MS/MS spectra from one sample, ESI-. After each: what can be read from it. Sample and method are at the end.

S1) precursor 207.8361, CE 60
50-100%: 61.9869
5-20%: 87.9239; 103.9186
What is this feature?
Reads as inorganic or metal-containing ion. Confidence 0.80. The spectrum may be mixed. Observed at 51 s.

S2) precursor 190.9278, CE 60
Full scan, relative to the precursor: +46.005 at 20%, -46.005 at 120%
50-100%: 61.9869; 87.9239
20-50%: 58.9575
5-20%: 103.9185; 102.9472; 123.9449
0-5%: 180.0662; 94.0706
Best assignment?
Reads as inorganic or metal-containing ion. Confidence 0.80. Observed at 58 s.

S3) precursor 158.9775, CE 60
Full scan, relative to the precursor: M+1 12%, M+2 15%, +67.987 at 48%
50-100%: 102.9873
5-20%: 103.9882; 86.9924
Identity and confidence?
Reads as inorganic or metal-containing ion. Confidence 0.80. Observed at 70 s.

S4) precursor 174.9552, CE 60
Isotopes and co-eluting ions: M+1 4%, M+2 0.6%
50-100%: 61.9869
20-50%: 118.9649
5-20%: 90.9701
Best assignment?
Reads as inorganic or metal-containing ion. A better scan would help confirm this. Confidence 0.78. Observed at 70 s.

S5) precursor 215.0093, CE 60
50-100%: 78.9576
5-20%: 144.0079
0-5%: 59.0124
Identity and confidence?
Reads as inorganic or metal-containing ion. Confidence 0.80. The spectrum may be mixed. Observed at 74 s.

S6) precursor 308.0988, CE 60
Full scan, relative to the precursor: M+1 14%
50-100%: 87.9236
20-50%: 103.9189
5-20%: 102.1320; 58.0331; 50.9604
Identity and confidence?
Ion formula C11H18NO9-; adduct and structure open. A better scan would help confirm this. Some main peaks are unassigned, so the spectrum may be mixed. Observed at 98 s.

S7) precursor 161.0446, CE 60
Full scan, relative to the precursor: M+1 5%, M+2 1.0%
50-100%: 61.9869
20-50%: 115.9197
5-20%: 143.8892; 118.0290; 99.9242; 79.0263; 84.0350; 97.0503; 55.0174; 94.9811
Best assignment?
Reads as inorganic or metal-containing ion. Confidence 0.80. Observed at 99 s.

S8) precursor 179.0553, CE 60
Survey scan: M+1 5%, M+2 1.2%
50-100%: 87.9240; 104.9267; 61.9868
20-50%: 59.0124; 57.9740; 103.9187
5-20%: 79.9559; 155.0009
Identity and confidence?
Reads as inorganic or metal-containing ion. Confidence 0.80. Observed at 99 s.

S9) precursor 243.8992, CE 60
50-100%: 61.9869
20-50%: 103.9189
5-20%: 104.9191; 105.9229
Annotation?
Reads as inorganic or metal-containing ion. A better scan would help confirm this. Confidence 0.78. Observed at 100 s.

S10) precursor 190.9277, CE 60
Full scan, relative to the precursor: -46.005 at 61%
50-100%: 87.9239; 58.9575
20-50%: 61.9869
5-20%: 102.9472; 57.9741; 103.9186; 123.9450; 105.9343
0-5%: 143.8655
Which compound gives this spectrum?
Reads as inorganic or metal-containing ion. Confidence 0.80. Observed at 102 s.

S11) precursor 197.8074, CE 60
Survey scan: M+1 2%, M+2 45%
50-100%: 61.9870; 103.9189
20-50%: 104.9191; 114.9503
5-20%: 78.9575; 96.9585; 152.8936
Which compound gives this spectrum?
Reads as inorganic or metal-containing ion. Confidence 0.80. Observed at 102 s.

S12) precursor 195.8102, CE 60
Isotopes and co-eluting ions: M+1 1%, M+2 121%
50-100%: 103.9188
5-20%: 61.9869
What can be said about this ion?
Reads as inorganic or metal-containing ion. A better scan would help confirm this. Confidence 0.67. Observed at 104 s.

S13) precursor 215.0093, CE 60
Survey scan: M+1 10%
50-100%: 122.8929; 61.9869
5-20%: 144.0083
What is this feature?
Reads as inorganic or metal-containing ion. Confidence 0.80. Observed at 106 s.

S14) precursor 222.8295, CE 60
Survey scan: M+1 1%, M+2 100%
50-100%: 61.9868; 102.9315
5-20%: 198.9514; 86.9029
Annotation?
Reads as inorganic or metal-containing ion. Confidence 0.65. Observed at 106 s.

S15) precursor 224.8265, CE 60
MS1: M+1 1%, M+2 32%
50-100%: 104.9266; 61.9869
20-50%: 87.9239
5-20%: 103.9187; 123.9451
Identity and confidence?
Reads as inorganic or metal-containing ion. Confidence 0.80. Observed at 106 s.

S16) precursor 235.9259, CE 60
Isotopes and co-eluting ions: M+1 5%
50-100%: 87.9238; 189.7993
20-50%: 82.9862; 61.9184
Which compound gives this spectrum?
Reads as inorganic or metal-containing ion. Confidence 0.65. Observed at 108 s.

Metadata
MS platform: Thermo Q Exactive Orbitrap
Run type: pooled QC
Run details: duration: 2 weeks; material: Feces; chromatography: Reversed phase; ACQUITY UPLC HSS T3 (100 x 2.1mm, 1.8um)
Project: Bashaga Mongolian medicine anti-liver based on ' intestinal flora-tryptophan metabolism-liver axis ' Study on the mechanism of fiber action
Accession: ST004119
